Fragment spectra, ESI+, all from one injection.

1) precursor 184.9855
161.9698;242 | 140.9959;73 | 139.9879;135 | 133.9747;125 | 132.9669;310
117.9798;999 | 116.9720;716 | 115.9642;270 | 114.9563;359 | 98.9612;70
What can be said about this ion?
Likely inorganic or metal-containing ion. Confidence 0.80. Observed at 11.8 min.

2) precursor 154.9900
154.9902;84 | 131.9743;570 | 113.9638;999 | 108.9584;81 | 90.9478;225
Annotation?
Likely inorganic or metal-containing ion. Confidence 0.80. Observed at 10.2 min.

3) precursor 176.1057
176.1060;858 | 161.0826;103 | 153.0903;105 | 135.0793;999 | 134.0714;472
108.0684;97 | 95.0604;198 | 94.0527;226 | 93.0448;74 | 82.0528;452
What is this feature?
Fragments with one fitting formula: 161.0826 C8H9N4+, 134.0714 C7H8N3+. No confident formula. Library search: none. Observed at 11.7 min.

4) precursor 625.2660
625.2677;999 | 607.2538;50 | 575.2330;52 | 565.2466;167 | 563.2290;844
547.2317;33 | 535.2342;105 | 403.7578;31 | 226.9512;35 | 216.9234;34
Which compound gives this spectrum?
Best ion formula, uncertain: C35H37N4O7+. Confidence 0.70. Observed at 10.7 min.
Assigned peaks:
- 535.2342 C32H31N4O4+ (C3H6O3 lost)
- 563.2290 C33H31N4O5+ (C2H6O2 lost)
- 607.2538 C35H35N4O6+ (H2O lost)
- 625.2677 C35H37N4O7+ precursor

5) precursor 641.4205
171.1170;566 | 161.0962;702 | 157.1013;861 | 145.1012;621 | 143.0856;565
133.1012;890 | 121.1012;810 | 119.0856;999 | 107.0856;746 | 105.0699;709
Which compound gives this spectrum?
C42H57O5+; most likely C42H56O5 as [M+H]+. No structure assigned. Confidence 0.75. Observed at 10.7 min.
Assigned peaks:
- 105.0699 C8H9+
- 107.0856 C8H11+
- 119.0856 C9H11+
- 121.1012 C9H13+
- 133.1012 C10H13+
- 143.0856 C11H11+
- 145.1012 C11H13+
- 157.1013 C12H13+
- 161.0962 C11H13O+
- 171.1170 C13H15+

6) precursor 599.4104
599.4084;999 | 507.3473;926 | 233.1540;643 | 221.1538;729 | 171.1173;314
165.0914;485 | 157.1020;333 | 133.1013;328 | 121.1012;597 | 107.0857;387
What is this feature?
Best ion formula, uncertain: C40H55O4+. Confidence 0.79. Observed at 10.0 min.
Assigned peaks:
- 107.0857 C8H11+
- 121.1012 C9H13+
- 133.1013 C10H13+
- 157.1020 C12H13+
- 165.0914 C10H13O2+
- 171.1173 C13H15+
- 221.1538 C14H21O2+
- 233.1540 C15H21O2+
- 507.3473 C33H47O4+ (C7H8 lost)
- 599.4084 C40H55O4+ precursor

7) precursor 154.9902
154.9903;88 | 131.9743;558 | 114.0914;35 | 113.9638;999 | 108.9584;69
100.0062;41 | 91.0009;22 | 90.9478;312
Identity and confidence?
Likely inorganic or metal-containing ion. Confidence 0.80. Observed at 10.8 min.

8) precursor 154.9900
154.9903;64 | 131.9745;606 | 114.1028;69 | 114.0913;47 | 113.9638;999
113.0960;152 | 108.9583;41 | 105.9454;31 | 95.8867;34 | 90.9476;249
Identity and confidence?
Likely inorganic or metal-containing ion. Confidence 0.80. Observed at 11.0 min.

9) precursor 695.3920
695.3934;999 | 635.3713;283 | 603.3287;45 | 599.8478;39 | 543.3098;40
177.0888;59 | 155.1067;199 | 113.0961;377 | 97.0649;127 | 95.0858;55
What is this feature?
C42H56NaO7+; most likely C42H56O7 as [M+Na]+. No structure assigned. Confidence 0.81. Observed at 11.1 min.
Assigned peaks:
- 95.0858 C7H11+
- 97.0649 C6H9O+
- 113.0961 C7H13O+
- 155.1067 C9H15O2+
- 177.0888 C9H14NaO2+
- 603.3287 C35H48NaO7+ (C7H8 lost)
- 635.3713 C40H52NaO5+ (C2H4O2 lost)
- 695.3934 C42H56NaO7+ precursor

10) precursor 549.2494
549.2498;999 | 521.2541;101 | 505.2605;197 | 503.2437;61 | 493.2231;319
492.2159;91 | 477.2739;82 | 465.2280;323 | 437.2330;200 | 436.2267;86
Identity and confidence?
Mass differences fit CO to 521.2541, CO2 to 505.2605, CH2O2 to 503.2437. No confident formula. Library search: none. Observed at 11.8 min.

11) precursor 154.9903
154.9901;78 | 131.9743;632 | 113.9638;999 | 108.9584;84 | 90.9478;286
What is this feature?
Likely inorganic or metal-containing ion. Confidence 0.80. Observed at 10.4 min.

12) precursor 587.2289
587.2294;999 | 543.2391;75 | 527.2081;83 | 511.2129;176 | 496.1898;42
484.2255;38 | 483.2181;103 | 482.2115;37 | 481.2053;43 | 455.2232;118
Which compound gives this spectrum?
C35H31N4O5+; most likely C35H30N4O5 as [M+H]+. No structure assigned. Likely class: Tetrapyrroles and derivatives. Confidence 0.74. Observed at 11.5 min.
Assigned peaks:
- 481.2053 C34H27NO2+•
- 482.2115 C34H28NO2+ (CH3N3O3 lost)
- 484.2255 C32H28N4O+•
- 511.2129 C33H27N4O2+ (C2H4O3 lost)
- 527.2081 C33H27N4O3+ (C2H4O2 lost)
- 543.2391 C34H31N4O3+ (CO2 lost)
- 587.2294 C35H31N4O5+ precursor
Candidates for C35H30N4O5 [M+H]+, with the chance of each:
- C=CC1=C(C)c2cc3[nH]c(c(C=CC(=O)O)c3C)c3c4nc(cc5[nH]c(cc1n2)c(C)c5C=C)C(C)=C4C(=O)C3C(=O)OC (30%)
- not listed (70%)

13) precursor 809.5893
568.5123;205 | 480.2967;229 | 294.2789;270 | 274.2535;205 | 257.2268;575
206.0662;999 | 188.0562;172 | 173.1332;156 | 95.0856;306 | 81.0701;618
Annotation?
Fragments with one fitting formula: 95.0856 C7H11+, 81.0701 C6H9+. No confident formula. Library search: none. Observed at 10.4 min.

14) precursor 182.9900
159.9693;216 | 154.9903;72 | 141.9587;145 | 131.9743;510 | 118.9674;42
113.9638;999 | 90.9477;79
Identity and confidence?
Likely inorganic or metal-containing ion. Confidence 0.80. Observed at 10.4 min.

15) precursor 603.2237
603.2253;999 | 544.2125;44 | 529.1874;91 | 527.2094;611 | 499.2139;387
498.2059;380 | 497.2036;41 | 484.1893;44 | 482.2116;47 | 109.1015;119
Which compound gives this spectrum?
Best ion formula, uncertain: C35H31N4O6+. Confidence 0.57. Observed at 11.3 min.
Assigned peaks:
- 109.1015 C8H13+
- 482.2116 C34H28NO2+ (CH3N3O4 lost)
- 498.2059 C34H28NO3+ (CH3N3O3 lost)
- 499.2139 C32H27N4O2+ (C3H4O4 lost)
- 529.1874 C32H25N4O4+ (C3H6O2 lost)
- 603.2253 C35H31N4O6+ precursor
Candidates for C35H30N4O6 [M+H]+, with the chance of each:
- C=CC1=C(C)C2=NC1=CC1=C(C)C3=C(O)C(O)(C(=O)OC)C(=C4N=C(C=c5[nH]c(c(C=C)c5C)=C2)C(C)=C4C=CC(=O)O)C3=N1 (46%)
- not listed (54%)

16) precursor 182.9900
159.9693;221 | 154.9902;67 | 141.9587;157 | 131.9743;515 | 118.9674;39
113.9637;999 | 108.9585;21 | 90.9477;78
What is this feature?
Likely inorganic or metal-containing ion. Confidence 0.80. Observed at 10.3 min.

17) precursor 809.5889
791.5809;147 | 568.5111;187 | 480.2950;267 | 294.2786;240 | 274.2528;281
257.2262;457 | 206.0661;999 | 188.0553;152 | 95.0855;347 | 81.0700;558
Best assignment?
Fragments with one fitting formula: 95.0855 C7H11+, 81.0700 C6H9+. No confident formula. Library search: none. Observed at 10.6 min.

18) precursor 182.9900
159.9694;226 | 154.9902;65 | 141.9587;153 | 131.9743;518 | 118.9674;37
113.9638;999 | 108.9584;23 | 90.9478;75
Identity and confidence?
Likely inorganic or metal-containing ion. Confidence 0.80. Observed at 10.0 min.

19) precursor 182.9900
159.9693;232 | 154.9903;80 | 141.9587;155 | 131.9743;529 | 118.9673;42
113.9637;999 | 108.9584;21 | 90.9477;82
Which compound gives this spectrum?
Likely inorganic or metal-containing ion. Confidence 0.80. Observed at 10.5 min.

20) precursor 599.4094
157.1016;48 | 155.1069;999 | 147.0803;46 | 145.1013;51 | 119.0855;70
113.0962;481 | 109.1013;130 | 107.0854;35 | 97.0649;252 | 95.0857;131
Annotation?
Best ion formula, uncertain: C40H55O4+. Confidence 0.67. Observed at 11.2 min.
Assigned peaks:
- 95.0857 C7H11+
- 97.0649 C6H9O+
- 109.1013 C8H13+
- 113.0962 C7H13O+
- 119.0855 C9H11+
- 145.1013 C11H13+
- 147.0803 C10H11O+
- 155.1069 C9H15O2+
- 157.1016 C12H13+

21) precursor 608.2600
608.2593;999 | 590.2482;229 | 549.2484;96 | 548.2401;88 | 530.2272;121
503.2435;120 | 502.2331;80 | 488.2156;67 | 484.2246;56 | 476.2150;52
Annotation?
Mass differences fit H2O to 590.2482, C2H4O2 to 548.2401. Tentative formulas, best first: C32H38N3O9+, score 0.36. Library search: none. Observed at 11.2 min.

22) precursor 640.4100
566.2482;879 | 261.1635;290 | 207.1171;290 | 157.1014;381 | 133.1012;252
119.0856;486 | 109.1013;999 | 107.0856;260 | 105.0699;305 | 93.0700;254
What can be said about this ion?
Fragments with one fitting formula: 157.1014 C12H13+, 133.1012 C10H13+, 119.0856 C9H11+, 109.1013 C8H13+, 107.0856 C8H11+, 105.0699 C8H9+, 93.0700 C7H9+. No confident formula. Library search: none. Observed at 11.4 min.

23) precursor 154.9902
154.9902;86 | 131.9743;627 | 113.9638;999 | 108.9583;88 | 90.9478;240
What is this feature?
Likely inorganic or metal-containing ion. Confidence 0.80. Observed at 10.4 min.

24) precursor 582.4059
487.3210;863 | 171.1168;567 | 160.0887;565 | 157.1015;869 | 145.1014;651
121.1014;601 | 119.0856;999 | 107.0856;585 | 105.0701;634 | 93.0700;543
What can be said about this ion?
Fragments with one fitting formula: 171.1168 C13H15+, 157.1015 C12H13+, 145.1014 C11H13+, 121.1014 C9H13+, 119.0856 C9H11+, 107.0856 C8H11+, 105.0701 C8H9+, 93.0700 C7H9+. No confident formula. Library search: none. Observed at 11.7 min.

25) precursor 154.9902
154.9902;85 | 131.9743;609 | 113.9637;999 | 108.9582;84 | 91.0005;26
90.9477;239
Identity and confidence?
Likely inorganic or metal-containing ion. Confidence 0.80. Observed at 10.6 min.

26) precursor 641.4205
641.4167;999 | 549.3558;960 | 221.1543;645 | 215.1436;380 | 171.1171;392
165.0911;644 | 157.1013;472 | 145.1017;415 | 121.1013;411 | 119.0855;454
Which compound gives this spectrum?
Ion formula C42H57O5+; adduct and structure open. Confidence 0.95. Observed at 10.8 min.
Assigned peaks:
- 119.0855 C9H11+
- 121.1013 C9H13+
- 145.1017 C11H13+
- 157.1013 C12H13+
- 165.0911 C10H13O2+
- 171.1171 C13H15+
- 215.1436 C15H19O+
- 221.1543 C14H21O2+
- 641.4167 C42H57O5+ precursor
Candidates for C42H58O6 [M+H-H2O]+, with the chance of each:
- Fucoxanthin, CC(=O)OC1CC(C)(C)C(=C=CC(C)=CC=CC(C)=CC=CC=C(C)C=CC=C(C)C(=O)CC23OC2(C)CC(O)CC3(C)C)C(C)(O)C1 (23%)
- not listed (77%)

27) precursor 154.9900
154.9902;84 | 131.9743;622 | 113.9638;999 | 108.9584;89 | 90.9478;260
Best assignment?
Likely inorganic or metal-containing ion. Confidence 0.80. Observed at 10.3 min.

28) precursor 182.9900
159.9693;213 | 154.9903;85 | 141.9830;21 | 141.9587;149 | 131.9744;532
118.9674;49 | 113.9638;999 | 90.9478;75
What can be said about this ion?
Likely inorganic or metal-containing ion. Confidence 0.80. Observed at 10.9 min.

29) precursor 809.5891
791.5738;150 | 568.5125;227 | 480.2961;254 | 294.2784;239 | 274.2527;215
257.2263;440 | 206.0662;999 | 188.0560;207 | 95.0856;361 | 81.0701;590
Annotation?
Fragments with one fitting formula: 95.0856 C7H11+, 81.0701 C6H9+. No confident formula. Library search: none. Observed at 10.3 min.

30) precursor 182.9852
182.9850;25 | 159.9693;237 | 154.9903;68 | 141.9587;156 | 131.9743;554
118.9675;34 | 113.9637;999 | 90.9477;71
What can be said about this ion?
Likely inorganic or metal-containing ion. Confidence 0.80. Observed at 10.1 min.

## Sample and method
Source given for the study: environmental samples
MS platform: Q Exactive
Study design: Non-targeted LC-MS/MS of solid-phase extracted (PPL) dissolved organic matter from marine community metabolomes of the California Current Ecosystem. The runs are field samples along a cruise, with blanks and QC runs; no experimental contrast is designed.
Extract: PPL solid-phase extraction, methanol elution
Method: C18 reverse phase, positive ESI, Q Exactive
Material: seawater dissolved organic matter
Title: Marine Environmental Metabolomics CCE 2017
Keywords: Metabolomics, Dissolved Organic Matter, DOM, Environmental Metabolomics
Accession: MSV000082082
